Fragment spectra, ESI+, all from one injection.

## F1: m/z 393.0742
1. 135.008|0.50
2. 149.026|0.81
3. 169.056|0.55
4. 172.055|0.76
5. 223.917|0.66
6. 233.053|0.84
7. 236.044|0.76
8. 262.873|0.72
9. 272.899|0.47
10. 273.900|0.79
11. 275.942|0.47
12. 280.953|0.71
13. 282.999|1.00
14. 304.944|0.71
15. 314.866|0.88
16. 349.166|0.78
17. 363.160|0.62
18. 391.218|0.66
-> Tentative composition C20H14ClN4O3+. A better scan would help confirm this. Some main peaks are unassigned, so the spectrum may be mixed. Retention 3.2 min.

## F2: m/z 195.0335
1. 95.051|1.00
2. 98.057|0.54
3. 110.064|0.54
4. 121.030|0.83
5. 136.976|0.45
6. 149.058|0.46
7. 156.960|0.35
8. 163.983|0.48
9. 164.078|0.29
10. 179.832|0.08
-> Tentative formulas, best first: C7H7N4OS+ 0.48. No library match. Retention 5.4 min.

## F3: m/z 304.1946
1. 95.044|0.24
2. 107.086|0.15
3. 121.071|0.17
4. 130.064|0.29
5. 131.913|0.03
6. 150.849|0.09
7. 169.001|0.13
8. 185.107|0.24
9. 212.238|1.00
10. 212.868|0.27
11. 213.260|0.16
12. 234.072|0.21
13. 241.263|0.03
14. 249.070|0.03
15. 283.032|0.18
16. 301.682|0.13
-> Tentative formulas, best first: C15H30NO3S+ 0.18. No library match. Retention 5.6 min.

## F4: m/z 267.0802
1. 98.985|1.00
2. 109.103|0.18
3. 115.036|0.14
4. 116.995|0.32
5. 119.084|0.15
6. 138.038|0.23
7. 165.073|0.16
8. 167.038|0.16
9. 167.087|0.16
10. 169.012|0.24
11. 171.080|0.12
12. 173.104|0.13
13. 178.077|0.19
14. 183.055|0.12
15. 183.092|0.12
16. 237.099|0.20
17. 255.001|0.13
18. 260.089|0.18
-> Losses from the precursor: C5H7NO3 to 138.038. Fragments with one fitting formula: 109.103 C8H13+. No formula scored well. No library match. Retention 5.8 min.

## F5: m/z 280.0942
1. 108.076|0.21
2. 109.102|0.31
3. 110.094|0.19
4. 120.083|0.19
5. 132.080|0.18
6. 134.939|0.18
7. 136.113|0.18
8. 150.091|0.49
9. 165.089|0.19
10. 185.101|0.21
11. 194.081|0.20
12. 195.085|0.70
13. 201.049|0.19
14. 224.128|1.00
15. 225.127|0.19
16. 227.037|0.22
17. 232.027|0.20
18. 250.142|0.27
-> Fragments with one fitting formula: 136.113 C9H14N+, 109.102 C8H13+. No formula scored well. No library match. Retention 5.9 min.

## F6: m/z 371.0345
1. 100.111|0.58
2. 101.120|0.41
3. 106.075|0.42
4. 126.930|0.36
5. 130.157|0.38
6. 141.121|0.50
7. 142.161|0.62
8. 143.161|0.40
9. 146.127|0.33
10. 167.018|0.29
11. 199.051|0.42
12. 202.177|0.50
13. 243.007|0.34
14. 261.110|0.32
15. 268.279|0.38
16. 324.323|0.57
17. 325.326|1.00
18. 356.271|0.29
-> Fragments with one fitting formula: 142.161 C9H20N+, 100.111 C6H14N+. No formula scored well. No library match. Retention 6.2 min.

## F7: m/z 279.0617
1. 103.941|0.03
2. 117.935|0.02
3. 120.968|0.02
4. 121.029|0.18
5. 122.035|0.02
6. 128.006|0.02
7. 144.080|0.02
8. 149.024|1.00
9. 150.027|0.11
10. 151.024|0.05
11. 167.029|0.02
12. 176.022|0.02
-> Tentative formulas, best first: C12H11N2O6+ 0.24. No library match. Retention 6.3 min.

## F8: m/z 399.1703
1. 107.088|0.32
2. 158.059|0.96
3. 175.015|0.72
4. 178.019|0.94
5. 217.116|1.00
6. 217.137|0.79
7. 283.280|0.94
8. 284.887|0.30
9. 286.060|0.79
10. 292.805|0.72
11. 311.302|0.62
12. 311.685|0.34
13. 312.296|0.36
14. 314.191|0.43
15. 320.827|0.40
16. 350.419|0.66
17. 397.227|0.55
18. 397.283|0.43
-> Fragments with one fitting formula: 107.088 C8H11+. Tentative formulas, best first: C23H28O4P+ 0.09. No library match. Retention 6.8 min.

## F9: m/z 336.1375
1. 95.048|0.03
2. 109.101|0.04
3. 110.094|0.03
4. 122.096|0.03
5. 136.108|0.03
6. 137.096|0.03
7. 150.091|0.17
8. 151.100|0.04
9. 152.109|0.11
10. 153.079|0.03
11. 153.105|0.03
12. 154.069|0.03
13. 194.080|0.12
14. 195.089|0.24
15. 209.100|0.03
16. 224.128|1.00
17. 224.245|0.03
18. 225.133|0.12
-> Fragments with one fitting formula: 152.109 C9H14NO+. Tentative formulas, best first: C16H22N3O3S+ 0.37. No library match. Retention 7.1 min.

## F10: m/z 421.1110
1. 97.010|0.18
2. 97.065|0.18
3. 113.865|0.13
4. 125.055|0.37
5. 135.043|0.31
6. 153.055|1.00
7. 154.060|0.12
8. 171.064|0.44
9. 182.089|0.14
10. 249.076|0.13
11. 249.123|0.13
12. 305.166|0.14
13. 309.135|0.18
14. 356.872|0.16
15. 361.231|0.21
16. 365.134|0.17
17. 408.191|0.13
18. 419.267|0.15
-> Losses from the precursor: C12H20O10 to 97.010. No formula scored well. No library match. Retention 7.2 min.

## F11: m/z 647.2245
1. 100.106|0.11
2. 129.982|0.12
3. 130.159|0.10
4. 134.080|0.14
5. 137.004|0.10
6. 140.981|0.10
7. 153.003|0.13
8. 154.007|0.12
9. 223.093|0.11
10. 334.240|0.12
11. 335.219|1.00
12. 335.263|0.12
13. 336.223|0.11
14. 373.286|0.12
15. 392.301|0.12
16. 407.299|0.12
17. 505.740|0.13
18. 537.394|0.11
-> Fragments with one fitting formula: 134.080 C5H12NO3+, 130.159 C8H20N+. No formula scored well. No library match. Retention 7.3 min.

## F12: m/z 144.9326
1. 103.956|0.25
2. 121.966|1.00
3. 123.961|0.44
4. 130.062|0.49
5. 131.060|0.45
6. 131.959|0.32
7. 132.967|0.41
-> Likely inorganic or metal-containing ion. Estimated probability 0.80. Retention 7.4 min.

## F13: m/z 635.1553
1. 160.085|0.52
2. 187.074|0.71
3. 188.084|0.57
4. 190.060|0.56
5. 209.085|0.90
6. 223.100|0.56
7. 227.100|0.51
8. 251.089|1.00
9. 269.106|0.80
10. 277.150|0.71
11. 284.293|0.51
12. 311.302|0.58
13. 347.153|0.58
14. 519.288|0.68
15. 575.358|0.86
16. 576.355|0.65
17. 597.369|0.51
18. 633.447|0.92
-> Tentative composition C27H32NaO16+. A better scan would help confirm this. Some main peaks are unassigned, so the spectrum may be mixed. Retention 7.7 min.

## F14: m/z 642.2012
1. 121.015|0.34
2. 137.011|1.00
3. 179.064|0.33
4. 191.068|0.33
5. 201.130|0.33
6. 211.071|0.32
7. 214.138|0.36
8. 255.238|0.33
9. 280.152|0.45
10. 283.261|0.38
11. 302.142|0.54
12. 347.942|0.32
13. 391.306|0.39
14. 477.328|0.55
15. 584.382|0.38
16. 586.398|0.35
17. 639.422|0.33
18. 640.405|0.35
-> Tentative composition C28H36NO16+. A better scan would help confirm this. Estimated probability 0.70. Retention 7.9 min.
Assigned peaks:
- m/z 201.130 C14H17O+
- m/z 121.015 C3H5O5+

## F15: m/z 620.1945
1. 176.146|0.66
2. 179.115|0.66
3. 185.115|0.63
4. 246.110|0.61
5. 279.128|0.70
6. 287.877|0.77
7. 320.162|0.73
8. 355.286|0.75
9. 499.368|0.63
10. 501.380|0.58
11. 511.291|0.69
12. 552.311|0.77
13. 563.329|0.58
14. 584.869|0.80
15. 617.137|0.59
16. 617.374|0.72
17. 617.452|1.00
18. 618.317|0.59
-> Tentative composition C27H35NNaO14+. Another ion of the same compound would help confirm this. Retention 7.9 min.

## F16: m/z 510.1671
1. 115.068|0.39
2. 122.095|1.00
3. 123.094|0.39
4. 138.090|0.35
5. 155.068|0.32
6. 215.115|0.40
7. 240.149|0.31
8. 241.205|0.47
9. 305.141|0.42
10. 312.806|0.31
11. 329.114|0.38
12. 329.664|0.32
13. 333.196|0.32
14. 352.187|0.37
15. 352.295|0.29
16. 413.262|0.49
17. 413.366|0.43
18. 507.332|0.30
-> Fragments with one fitting formula: 123.094 C7H11N2+. No formula scored well. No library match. Retention 8.1 min.

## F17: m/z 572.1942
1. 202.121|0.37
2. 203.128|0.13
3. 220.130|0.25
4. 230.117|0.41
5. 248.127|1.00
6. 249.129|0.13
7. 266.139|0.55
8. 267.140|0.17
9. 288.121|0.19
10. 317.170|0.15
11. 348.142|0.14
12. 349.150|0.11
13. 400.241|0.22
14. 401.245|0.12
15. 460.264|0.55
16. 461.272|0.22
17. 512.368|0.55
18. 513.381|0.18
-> Tentative composition C25H34NO14+. A better scan would help confirm this. Estimated probability 0.68. Retention 8.1 min.
Assigned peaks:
- m/z 349.150 C15H25O9+
- m/z 266.139 C14H20NO4+
- m/z 230.117 C14H16NO2+
- m/z 202.121 C13H16NO+

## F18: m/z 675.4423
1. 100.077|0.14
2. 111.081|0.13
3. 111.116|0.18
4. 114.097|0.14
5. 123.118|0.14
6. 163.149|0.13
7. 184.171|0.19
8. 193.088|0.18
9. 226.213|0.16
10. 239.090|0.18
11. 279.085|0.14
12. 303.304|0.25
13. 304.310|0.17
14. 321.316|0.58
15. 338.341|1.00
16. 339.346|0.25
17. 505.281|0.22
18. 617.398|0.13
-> Fragments with one fitting formula: 123.118 C9H15+, 111.116 C8H15+. No formula scored well. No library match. Retention 8.3 min.

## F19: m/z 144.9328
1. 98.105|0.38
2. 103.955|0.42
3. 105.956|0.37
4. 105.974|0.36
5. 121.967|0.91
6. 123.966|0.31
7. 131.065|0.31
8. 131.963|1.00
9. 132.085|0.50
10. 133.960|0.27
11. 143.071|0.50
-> Likely inorganic or metal-containing ion. A better scan would help confirm this. Estimated probability 0.78. Retention 8.3 min.

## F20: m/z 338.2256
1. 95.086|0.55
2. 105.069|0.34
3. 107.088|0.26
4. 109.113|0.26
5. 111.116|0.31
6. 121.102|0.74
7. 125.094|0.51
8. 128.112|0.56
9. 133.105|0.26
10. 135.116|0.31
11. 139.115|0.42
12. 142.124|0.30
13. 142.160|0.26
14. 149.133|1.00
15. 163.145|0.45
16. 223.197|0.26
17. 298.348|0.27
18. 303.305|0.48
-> Fragments with one fitting formula: 142.160 C9H20N+, 121.102 C9H13+, 111.116 C8H15+, 107.088 C8H11+. No formula scored well. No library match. Retention 8.3 min.

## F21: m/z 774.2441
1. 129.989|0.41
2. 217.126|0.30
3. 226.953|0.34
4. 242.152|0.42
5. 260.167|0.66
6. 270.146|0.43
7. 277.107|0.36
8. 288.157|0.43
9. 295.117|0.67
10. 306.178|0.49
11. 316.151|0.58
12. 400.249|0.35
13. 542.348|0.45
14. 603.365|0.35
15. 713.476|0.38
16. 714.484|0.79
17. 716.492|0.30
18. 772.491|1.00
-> Tentative composition C33H44NO20+. Estimated probability 0.60. Retention 8.4 min.
Assigned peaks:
- m/z 400.249 C24H34NO4+
- m/z 295.117 C15H19O6+
- m/z 277.107 C15H17O5+
- m/z 260.167 C16H22NO2+
- m/z 217.126 C14H17O2+

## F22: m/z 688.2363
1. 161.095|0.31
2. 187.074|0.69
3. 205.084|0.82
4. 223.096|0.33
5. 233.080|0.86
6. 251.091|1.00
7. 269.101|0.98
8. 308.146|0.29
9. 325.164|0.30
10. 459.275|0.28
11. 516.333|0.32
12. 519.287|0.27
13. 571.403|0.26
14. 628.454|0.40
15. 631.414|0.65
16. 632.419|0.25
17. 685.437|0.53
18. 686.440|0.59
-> Tentative composition C30H42NO17+. Estimated probability 0.81. Retention 8.5 min.
Assigned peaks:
- m/z 459.275 C27H39O6+
- m/z 325.164 C17H25O6+
- m/z 308.146 C23H18N+
- m/z 269.101 C13H17O6+
- m/z 251.091 C13H15O5+
- m/z 233.080 C13H13O4+
- m/z 223.096 C12H15O4+
- m/z 187.074 C12H11O2+
- m/z 161.095 C11H13O+

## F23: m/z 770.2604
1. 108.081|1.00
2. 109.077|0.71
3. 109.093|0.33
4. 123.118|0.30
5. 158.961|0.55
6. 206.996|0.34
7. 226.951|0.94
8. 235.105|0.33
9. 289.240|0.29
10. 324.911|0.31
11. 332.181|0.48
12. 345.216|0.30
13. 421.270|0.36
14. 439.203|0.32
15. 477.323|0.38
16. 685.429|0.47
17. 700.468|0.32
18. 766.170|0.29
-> Fragments with one fitting formula: 123.118 C9H15+, 109.077 C6H9N2+. No formula scored well. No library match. Retention 8.7 min.

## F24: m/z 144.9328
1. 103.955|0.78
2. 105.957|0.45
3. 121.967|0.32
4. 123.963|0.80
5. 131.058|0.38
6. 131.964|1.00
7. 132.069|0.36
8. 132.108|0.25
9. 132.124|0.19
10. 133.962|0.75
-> Likely inorganic or metal-containing ion. Estimated probability 0.80. Retention 8.9 min.

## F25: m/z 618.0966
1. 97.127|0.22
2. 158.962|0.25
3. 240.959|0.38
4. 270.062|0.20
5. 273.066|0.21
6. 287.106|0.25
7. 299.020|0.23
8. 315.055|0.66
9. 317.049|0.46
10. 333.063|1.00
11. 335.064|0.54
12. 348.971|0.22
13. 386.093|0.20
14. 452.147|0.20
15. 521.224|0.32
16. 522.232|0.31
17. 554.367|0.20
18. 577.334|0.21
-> Tentative composition C29H27Cl3N3O6+. A better scan would help confirm this. Estimated probability 0.73. Retention 9.0 min.
Chance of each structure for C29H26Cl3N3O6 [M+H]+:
- CC(C)(O)c1onc(-c2c(Cl)cccc2Cl)c1COc1ccc(C2(O)CCN(c3ccc(C(=O)O)cn3)C2)c(Cl)c1 (13%)
- CC(C)(O)c1onc(-c2cccc(Cl)c2Cl)c1COc1ccc(C2(O)CCN(c3ccc(C(=O)O)cn3)C2)c(Cl)c1 (11%)
- other (76%)
Assigned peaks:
- m/z 158.962 C3H5Cl2O3+

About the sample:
Mass spectrometer: maXis
This injection: run type: standard; material: natural product library compound MLS001158468; method: Bruker maXis qTOF, positive ESI, C18 reversed phase LC-MS/MS
Project: NIH Natural Products Library
Repository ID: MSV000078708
